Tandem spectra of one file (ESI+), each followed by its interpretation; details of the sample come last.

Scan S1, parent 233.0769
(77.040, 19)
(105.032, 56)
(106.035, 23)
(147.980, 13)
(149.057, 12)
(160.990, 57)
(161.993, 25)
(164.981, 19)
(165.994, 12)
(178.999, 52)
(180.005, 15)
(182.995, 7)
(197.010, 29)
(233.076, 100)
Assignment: Ion formula C11H14NaO4+; adduct and structure open. Some main peaks are unassigned, so the spectrum may be mixed. Observed at 226 s.

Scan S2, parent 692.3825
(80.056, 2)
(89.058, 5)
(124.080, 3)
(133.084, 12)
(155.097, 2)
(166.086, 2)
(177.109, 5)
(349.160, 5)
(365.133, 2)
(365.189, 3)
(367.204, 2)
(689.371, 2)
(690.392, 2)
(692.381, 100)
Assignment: By mass alone: 89.058 C4H9O2+. Observed at 244 s.

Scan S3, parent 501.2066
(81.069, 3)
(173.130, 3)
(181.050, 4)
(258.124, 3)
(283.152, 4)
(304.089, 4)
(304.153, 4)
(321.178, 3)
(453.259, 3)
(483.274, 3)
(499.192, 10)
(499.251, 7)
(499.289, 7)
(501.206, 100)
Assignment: Best ion formula, uncertain: C25H34NaO9+. This ion alone may not settle the call. Observed at 217 s.

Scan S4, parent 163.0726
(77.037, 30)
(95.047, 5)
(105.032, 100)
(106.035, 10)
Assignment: No annotation. Observed at 274 s.

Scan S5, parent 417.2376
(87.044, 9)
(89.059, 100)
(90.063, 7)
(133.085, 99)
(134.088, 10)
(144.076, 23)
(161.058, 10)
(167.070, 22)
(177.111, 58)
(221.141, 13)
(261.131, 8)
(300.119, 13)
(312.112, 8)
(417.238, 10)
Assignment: Probably not a sample metabolite as such: magnesium adduct ion, MgC13H37N4O9+. Observed at 220 s.

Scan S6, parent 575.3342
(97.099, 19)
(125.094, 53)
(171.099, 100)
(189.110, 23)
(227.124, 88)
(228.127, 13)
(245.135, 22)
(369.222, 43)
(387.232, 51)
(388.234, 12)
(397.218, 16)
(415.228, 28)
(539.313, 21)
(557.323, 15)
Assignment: Neutral losses: H2O to 557.323, 2 H2O to 539.313. Observed at 328 s.

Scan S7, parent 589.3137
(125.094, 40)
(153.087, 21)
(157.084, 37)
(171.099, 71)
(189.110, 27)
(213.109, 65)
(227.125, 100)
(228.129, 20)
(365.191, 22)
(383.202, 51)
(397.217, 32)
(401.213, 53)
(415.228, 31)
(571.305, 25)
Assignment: Neutral losses: H2O to 571.305. Observed at 323 s.

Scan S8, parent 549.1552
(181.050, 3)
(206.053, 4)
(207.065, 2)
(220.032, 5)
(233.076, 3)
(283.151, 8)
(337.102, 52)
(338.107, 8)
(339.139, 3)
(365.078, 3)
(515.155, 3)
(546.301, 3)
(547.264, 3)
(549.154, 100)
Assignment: C24H30NaO13+; most likely C24H30O13 as [M+Na]+. No structure assigned. This ion alone may not settle the call. Observed at 223 s.
Fragment ions: 181.050 C9H9O4+; 233.076 C11H14NaO4+; 337.102 C18H18NaO5+; 549.154 C24H30NaO13+ (precursor)

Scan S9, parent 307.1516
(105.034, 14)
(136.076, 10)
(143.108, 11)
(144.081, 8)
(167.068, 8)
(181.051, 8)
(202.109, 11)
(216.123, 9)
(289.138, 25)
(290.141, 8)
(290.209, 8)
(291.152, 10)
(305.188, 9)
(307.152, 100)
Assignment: Candidate ion formulas, none certain: C12H23N2O7+, score 0.45. Observed at 199 s.

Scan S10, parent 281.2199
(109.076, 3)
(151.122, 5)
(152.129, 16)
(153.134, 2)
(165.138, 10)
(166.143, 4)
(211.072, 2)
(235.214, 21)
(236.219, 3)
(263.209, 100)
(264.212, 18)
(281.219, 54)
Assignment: Best ion formula, uncertain: C16H29N2O2+. Observed at 244 s.
Fragment ions: 151.122 C9H15N2+; 165.138 C10H17N2+; 263.209 C16H27N2O+ (H2O lost); 281.219 C16H29N2O2+ (precursor)

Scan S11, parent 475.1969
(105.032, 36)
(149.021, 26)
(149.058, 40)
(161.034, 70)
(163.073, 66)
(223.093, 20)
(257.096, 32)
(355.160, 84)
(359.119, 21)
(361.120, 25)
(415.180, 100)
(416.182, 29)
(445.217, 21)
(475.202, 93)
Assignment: Best ion formula, uncertain: C25H31O9+. This ion alone may not settle the call. Some main peaks are unassigned, so the spectrum may be mixed. Observed at 330 s.

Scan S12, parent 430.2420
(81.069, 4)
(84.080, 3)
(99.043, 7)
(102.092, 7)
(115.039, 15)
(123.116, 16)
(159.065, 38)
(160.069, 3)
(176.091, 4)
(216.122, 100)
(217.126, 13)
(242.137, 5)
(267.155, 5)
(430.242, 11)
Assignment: [M+H]+ of C21H35NO8, probably COC(=O)CCC(=O)OCCN1C(C)(C)CC(OC(=O)CCC(=O)OC)CC1(C)C. Class: Carboxylic acids and derivatives. Observed at 207 s.
Chance of each structure for C21H35NO8 [M+H]+: COC(=O)CCC(=O)OCCN1C(C)(C)CC(OC(=O)CCC(=O)OC)CC1(C)C: 0.78; not listed: 0.22
Fragment ions: 99.043 C5H7O2+; 102.092 C5H12NO+; 115.039 C5H7O3+; 123.116 C9H15+; 159.065 C7H11O4+; 216.122 C10H18NO4+; 242.137 C12H20NO4+; 430.242 C21H36NO8+ (precursor)

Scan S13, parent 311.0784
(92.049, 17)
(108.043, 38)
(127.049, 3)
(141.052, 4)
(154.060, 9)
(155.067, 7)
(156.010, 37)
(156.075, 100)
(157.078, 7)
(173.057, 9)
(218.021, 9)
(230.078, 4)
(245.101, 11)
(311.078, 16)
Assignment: Tentatively Sulfadimethoxine, COc1cc(NS(=O)(=O)c2ccc(N)cc2)nc(OC)n1 or a related isomer (C12H14N4O4S, [M+H]+). This scan alone may not settle the call. Observed at 234 s.
Chance of each structure for C12H14N4O4S [M+H]+: Sulfadimethoxine, COc1cc(NS(=O)(=O)c2ccc(N)cc2)nc(OC)n1: 0.20; Sulfadoxine, COc1ncnc(NS(=O)(=O)c2ccc(N)cc2)c1OC: 0.06; not listed: 0.74
Fragment ions: 92.049 C6H6N+; 108.043 C6H6NO+; 154.060 C6H8N3O2+; 156.075 C6H10N3O2+; 173.057 C6H9N2O4+; 245.101 C12H13N4O2+ (H2O2S lost); 311.078 C12H15N4O4S+ (precursor)

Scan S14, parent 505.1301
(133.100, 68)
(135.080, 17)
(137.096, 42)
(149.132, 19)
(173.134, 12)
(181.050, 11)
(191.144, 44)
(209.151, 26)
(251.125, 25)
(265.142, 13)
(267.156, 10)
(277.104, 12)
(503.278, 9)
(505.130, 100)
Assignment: Tentatively 4-Hydroxy-2-methoxyphenol 1-O-(6-O-syringoyl)glucoside, COc1cc(O)ccc1OC1OC(COC(=O)c2cc(OC)c(O)c(OC)c2)C(O)C(O)C1O or a related isomer (C22H26O12, [M+Na]+). Class: Tannins. This scan alone may not settle the call. Observed at 201 s.
Chance of each structure for C22H26O12 [M+Na]+: COc1cc(OC2OC(COC(=O)c3cc(OC)c(O)c(OC)c3)C(O)C(O)C2O)ccc1O: 0.22; 4-Hydroxy-2-methoxyphenol 1-O-(6-O-syringoyl)glucoside, COc1cc(O)ccc1OC1OC(COC(=O)c2cc(OC)c(O)c(OC)c2)C(O)C(O)C1O: 0.20; not listed: 0.58
Fragment ions: 137.096 C9H13O+; 173.134 C13H17+; 181.050 C9H9O4+; 191.144 C13H19O+; 505.130 C22H26NaO12+ (precursor)

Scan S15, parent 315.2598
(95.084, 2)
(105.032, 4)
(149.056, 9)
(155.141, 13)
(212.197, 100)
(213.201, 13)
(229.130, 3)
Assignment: Candidate ion formulas, none certain: C16H35N4S+, score 0.09. Observed at 264 s.

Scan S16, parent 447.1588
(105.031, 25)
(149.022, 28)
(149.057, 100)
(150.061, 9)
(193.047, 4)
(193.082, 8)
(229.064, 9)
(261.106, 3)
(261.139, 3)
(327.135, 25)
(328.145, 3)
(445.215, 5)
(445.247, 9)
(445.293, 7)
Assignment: Candidate ion formulas, none certain: C22H27N2O6S+, score 0.08. Observed at 299 s.

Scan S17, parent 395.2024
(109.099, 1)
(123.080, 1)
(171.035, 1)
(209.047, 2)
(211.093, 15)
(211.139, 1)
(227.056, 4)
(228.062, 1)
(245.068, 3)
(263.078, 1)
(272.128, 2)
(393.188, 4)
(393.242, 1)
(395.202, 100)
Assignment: C19H32NaO7+; most likely C19H32O7 as [M+Na]+. No structure assigned. Class: Fatty Acyls. This ion alone may not settle the call. Observed at 215 s.
Fragment ions: 123.080 C8H11O+; 209.047 C10H9O5+; 211.093 C9H16NaO4+; 227.056 C10H11O6+; 245.068 C10H13O7+; 395.202 C19H32NaO7+ (precursor)

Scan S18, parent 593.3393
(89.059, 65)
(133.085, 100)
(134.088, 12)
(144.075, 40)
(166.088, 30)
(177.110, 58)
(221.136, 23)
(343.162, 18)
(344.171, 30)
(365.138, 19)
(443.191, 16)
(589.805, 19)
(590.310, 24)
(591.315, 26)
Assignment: C33H45N4O6+; most likely C33H44N4O6 as [M+H]+. No structure assigned. Class: Tetrapyrroles and derivatives. This scan alone may not settle the call. Observed at 237 s.
Chance of each structure for C33H44N4O6 [M+H]+: CCC1=C(C)C(=O)NC1CC1=NC(=Cc2[nH]c(CC3NC(=O)C(CC)C3C)c(C)c2CCC(=O)O)C(CCC(=O)O)=C1C (in silico): 0.09; CCC=C(C)C(Cc1[nH]c(C=C2N=C(CC3NC(=O)C(C)=C3CC)C(C)=C2CCC(=O)O)c(CCC(=O)O)c1C)NC=O: 0.03; not listed: 0.88
Fragment ions: 144.075 C5H10N3O2+; 365.138 C22H21O5+; 443.191 C22H27N4O6+

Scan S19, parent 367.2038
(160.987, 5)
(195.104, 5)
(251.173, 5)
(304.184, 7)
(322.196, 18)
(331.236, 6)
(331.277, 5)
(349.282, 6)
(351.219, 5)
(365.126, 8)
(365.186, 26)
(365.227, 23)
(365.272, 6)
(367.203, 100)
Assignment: Unknown. Observed at 267 s.

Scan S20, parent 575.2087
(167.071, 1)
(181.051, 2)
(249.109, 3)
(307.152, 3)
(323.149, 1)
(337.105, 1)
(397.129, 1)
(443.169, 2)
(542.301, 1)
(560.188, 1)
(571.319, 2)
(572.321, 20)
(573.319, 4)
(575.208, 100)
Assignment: Best ion formula, uncertain: C27H36NaO12+. This scan alone may not settle the call. Observed at 199 s.

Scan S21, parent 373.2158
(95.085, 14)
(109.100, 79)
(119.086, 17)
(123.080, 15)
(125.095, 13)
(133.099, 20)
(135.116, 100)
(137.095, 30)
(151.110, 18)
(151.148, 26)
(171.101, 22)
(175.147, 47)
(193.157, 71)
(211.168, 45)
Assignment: Candidate ion formulas, none certain: C18H33N2O4S+, score 0.20. Observed at 215 s.

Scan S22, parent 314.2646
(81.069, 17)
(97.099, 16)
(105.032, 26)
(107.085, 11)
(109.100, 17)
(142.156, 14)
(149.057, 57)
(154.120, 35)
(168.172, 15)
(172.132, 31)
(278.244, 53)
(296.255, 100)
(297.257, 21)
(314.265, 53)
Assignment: Neutral losses: H2O to 296.255, 2 H2O to 278.244. Observed at 282 s.

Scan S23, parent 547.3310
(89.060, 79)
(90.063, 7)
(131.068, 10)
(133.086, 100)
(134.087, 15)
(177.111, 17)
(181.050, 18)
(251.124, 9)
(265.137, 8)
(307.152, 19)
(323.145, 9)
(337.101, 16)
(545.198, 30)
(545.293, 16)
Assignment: [M+H]+ of C24H50O13, probably dodecaethylene glycol, OCCOCCOCCOCCOCCOCCOCCOCCOCCOCCOCCOCCO. Class: Organooxygen compounds. Observed at 200 s.
Chance of each structure for C24H50O13 [M+H]+: dodecaethylene glycol, OCCOCCOCCOCCOCCOCCOCCOCCOCCOCCOCCOCCO: 0.83; not listed: 0.17
Fragment ions: 89.060 C4H9O2+; 133.086 C6H13O3+; 177.111 C8H17O4+; 181.050 C9H9O4+; 337.101 C9H21O13+

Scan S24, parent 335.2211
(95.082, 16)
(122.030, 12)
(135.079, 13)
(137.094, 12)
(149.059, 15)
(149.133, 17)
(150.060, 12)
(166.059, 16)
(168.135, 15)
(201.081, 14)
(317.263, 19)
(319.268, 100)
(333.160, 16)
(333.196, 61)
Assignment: Best ion formula, uncertain: C18H32NaO4+. This ion alone may not settle the call. Observed at 304 s.

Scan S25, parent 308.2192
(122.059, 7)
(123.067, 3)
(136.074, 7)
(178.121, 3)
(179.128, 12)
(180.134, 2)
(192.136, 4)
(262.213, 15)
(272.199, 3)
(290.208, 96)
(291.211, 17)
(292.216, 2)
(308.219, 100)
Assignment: C18H30NO3+; most likely C18H29NO3 as [M+H]+. No structure assigned. This scan alone may not settle the call. Observed at 247 s.
Fragment ions: 122.059 C7H8NO+; 290.208 C18H28NO2+ (H2O lost); 308.219 C18H30NO3+ (precursor)

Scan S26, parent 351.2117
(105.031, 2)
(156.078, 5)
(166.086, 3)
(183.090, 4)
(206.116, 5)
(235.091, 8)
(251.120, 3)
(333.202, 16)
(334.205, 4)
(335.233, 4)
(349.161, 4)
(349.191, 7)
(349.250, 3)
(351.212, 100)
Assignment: Best ion formula, uncertain: C18H32NaO5+. This scan alone may not settle the call. Observed at 233 s.
Fragment ions: 105.031 C5H6NaO+; 235.091 C11H16NaO4+; 333.202 C18H30NaO4+ (H2O lost); 351.212 C18H32NaO5+ (precursor)

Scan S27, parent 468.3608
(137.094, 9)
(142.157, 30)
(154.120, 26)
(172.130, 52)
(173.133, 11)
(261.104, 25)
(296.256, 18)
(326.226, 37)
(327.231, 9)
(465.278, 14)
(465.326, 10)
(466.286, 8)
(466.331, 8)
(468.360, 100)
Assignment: By mass alone: 142.157 C9H20N+. Observed at 304 s.

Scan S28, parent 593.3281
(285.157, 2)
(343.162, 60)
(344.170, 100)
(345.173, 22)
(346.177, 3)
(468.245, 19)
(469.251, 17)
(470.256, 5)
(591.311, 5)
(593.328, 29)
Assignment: C33H45N4O6+; most likely C33H44N4O6 as [M+H]+. No structure assigned. Class: Tetrapyrroles and derivatives. Observed at 240 s.
Chance of each structure for C33H44N4O6 [M+H]+: CCC1=C(C)C(Cc2[nH]c(C=C3N=C(CC4NC(=O)C(C)C4CC)C(C)=C3CCC(=O)O)c(CCC(=O)O)c2C)NC1=O (in silico): 0.16; not listed: 0.84
Fragment ions: 468.245 C26H34N3O5+; 469.251 C30H33N2O3+; 593.328 C33H45N4O6+ (precursor)

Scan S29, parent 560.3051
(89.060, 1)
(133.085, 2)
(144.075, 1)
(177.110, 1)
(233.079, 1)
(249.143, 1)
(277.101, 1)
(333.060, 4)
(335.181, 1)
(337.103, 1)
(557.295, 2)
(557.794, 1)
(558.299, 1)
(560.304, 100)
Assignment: Best ion formula, uncertain: C27H46NO11+. This scan alone may not settle the call. Observed at 234 s.

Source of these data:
Species: Homo sapiens
Instrument: maXis
Run details: treatment: after probiotic supplement; clinical group: pregnant; material: rectal swab; method: C18 RP-UHPLC, positive, Bruker maXis Impact
Project: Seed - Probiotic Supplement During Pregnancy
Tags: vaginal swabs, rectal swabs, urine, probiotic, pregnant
